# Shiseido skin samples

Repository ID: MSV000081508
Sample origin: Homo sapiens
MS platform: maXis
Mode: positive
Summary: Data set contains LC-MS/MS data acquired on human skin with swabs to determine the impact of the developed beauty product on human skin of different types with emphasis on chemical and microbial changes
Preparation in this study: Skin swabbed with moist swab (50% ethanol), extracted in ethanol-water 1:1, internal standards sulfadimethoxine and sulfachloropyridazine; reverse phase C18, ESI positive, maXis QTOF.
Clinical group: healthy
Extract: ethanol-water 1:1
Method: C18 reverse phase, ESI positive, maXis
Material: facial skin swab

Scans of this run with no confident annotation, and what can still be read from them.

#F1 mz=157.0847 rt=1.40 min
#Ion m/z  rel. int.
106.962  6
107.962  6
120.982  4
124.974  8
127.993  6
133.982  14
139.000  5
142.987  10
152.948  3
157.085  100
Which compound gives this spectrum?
Best ion formula, uncertain: C6H14NaO3+. This scan alone may not settle the call.

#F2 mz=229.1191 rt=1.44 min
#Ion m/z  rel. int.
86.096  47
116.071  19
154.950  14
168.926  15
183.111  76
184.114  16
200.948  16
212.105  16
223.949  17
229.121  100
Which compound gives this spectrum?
Fragment formulas: 183.111 C9H15N2O2+, 86.096 C5H12N+. Best ion formula, uncertain: C10H17N2O4+. Estimated probability 0.55.

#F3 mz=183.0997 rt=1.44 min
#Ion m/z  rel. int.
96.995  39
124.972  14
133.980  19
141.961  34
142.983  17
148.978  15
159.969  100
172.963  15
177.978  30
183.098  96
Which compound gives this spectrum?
Likely inorganic or metal-containing ion. This scan alone may not settle the call. Estimated probability 0.73.

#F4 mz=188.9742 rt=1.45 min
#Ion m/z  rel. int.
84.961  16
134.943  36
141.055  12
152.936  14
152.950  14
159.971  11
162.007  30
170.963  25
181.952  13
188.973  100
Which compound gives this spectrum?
Likely inorganic or metal-containing ion. Estimated probability 0.80.

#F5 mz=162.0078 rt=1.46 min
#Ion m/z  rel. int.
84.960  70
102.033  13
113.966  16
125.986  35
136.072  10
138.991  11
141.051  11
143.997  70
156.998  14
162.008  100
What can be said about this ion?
Likely inorganic or metal-containing ion. Estimated probability 0.80.

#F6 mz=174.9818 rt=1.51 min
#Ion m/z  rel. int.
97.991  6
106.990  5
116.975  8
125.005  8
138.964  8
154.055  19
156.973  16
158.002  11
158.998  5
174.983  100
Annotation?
Likely inorganic or metal-containing ion. This scan alone may not settle the call. Estimated probability 0.78.

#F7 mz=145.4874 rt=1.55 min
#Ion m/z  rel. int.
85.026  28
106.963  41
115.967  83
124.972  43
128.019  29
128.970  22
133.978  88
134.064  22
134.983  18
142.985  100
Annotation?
Likely inorganic or metal-containing ion. Estimated probability 0.80.

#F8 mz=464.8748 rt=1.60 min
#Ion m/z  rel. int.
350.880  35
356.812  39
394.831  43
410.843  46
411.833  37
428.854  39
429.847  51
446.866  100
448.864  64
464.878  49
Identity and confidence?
Neutral losses: H2O to 446.866, 2 H2O to 428.854, 3 H2O to 410.843. Formula: undetermined. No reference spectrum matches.

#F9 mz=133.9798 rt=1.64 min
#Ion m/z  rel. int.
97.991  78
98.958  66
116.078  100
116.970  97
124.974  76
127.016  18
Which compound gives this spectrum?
Likely inorganic or metal-containing ion. This scan alone may not settle the call. Estimated probability 0.55.

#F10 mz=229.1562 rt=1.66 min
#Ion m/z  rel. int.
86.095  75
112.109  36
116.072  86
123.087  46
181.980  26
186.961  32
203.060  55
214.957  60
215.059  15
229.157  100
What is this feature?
Composition C11H21N2O3+; not identified further. This scan alone may not settle the call.

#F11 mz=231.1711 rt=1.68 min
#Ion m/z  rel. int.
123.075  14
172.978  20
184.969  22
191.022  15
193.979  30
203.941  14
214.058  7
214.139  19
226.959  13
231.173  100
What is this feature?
Best ion formula, uncertain: C11H23N2O3+. This scan alone may not settle the call.

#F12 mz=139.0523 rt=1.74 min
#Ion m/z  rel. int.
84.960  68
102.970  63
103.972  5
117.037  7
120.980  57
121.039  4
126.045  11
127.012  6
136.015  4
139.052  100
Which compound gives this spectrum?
Likely inorganic or metal-containing ion. Estimated probability 0.80.

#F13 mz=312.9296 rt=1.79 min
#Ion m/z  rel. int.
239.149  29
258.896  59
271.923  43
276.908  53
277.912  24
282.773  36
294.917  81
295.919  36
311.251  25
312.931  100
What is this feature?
Likely inorganic or metal-containing ion. This scan alone may not settle the call. Estimated probability 0.75.

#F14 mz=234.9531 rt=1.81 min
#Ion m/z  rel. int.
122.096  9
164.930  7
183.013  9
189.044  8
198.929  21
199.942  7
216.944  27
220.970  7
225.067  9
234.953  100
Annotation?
Likely inorganic or metal-containing ion. This scan alone may not settle the call. Estimated probability 0.78.

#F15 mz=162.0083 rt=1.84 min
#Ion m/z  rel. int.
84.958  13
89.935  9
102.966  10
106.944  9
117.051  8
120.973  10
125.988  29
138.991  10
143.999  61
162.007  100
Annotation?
Likely inorganic or metal-containing ion. This scan alone may not settle the call. Estimated probability 0.78.

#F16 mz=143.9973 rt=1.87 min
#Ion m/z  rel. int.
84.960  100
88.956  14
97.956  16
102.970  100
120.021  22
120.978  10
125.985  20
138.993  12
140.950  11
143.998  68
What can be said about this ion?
Likely inorganic or metal-containing ion. This scan alone may not settle the call. Estimated probability 0.78.

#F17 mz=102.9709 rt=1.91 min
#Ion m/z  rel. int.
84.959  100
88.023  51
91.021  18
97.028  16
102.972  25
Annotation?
Likely inorganic or metal-containing ion. This scan alone may not settle the call. Estimated probability 0.77.

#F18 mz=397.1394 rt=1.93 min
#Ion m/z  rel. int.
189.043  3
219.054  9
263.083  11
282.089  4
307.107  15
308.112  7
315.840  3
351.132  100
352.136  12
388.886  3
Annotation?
Neutral losses: CH2O2 to 351.132. Ranked ion formulas (unconfirmed): C21H21N2O6+, score 0.76. If right, neutral C21H20N2O6, [M+H]+. Assuming C21H21N2O6+: assigned ions: 351.132 C20H19N2O4+, 307.107 C18H15N2O3+, 263.083 C16H11N2O2+. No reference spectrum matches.

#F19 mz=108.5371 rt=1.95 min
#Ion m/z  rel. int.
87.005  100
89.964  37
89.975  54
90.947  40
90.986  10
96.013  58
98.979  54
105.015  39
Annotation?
Likely inorganic or metal-containing ion. This scan alone may not settle the call. Estimated probability 0.77.

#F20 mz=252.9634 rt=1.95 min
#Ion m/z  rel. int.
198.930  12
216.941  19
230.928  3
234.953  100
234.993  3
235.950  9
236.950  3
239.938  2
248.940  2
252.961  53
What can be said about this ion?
Likely inorganic or metal-containing ion. Estimated probability 0.80.

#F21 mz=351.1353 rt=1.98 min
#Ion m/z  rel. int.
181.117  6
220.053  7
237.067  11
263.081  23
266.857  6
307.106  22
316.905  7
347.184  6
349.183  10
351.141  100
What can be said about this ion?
Ranked ion formulas (unconfirmed): C20H19N2O4+, score 0.09. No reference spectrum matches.

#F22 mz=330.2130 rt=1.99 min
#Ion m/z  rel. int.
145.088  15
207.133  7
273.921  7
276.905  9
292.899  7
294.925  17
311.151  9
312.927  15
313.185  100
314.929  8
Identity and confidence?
Neutral losses: NH3 to 313.185. Formula: undetermined. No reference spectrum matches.

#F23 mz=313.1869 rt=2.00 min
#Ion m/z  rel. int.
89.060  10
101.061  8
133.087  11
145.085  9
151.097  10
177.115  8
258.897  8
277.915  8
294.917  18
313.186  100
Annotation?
Composition C13H29O8+; not identified further. This scan alone may not settle the call.

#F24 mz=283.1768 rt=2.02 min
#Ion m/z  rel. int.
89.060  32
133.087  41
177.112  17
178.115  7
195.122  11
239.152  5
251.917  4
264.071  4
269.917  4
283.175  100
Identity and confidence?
[M+H]+ of C12H26O7; a weak lead is Hexaethylene glycol, OCCOCCOCCOCCOCCOCCO or something close to it. This scan alone may not settle the call. Estimated probability 0.59.
Chance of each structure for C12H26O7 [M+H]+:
Hexaethylene glycol, OCCOCCOCCOCCOCCOCCO (0.35)
not listed (0.65)

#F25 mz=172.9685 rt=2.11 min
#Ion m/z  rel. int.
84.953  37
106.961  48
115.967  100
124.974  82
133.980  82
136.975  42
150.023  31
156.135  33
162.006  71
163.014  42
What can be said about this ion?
Likely inorganic or metal-containing ion. This scan alone may not settle the call. Estimated probability 0.78.

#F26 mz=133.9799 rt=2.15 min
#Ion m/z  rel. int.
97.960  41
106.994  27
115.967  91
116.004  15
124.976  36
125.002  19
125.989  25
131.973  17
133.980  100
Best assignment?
Likely inorganic or metal-containing ion. Estimated probability 0.80.

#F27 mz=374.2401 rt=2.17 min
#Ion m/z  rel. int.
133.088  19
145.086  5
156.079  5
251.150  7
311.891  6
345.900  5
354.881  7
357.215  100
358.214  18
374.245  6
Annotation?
Neutral losses: NH3 to 357.215. Best ion formula, uncertain: C15H36NO9+. Another ion of the same compound would help confirm this. Estimated probability 0.77.

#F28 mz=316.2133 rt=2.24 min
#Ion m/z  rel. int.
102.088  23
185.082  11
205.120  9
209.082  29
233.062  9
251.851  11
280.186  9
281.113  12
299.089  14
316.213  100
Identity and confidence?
Best ion formula, uncertain: C16H30NO5+. This scan alone may not settle the call.

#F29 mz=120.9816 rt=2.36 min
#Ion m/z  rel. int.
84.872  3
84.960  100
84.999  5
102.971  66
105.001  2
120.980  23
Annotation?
Likely inorganic or metal-containing ion. This scan alone may not settle the call. Estimated probability 0.77.

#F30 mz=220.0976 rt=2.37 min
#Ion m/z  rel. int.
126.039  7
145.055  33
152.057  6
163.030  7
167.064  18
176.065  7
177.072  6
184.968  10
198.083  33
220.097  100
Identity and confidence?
Best ion formula, uncertain: C12H14NO3+. This scan alone may not settle the call.

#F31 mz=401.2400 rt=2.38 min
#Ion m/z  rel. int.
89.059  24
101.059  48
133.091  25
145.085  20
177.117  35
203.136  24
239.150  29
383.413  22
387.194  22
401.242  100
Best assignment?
Composition C17H37O10+; not identified further. This scan alone may not settle the call. Some main peaks are unassigned, so the spectrum may be mixed.

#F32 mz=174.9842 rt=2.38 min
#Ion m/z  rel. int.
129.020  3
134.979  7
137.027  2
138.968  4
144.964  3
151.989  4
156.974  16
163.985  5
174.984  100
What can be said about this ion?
Likely inorganic or metal-containing ion. This scan alone may not settle the call. Estimated probability 0.55.

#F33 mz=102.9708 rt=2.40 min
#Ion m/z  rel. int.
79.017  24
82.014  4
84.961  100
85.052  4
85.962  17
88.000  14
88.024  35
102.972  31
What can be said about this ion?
Likely inorganic or metal-containing ion. This scan alone may not settle the call. Estimated probability 0.75.

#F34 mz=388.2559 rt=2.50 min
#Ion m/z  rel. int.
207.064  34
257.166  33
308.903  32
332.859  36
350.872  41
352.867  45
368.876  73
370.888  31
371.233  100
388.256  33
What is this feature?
Best ion formula, uncertain: C16H38NO9+. This scan alone may not settle the call. Some main peaks are unassigned, so the spectrum may be mixed.
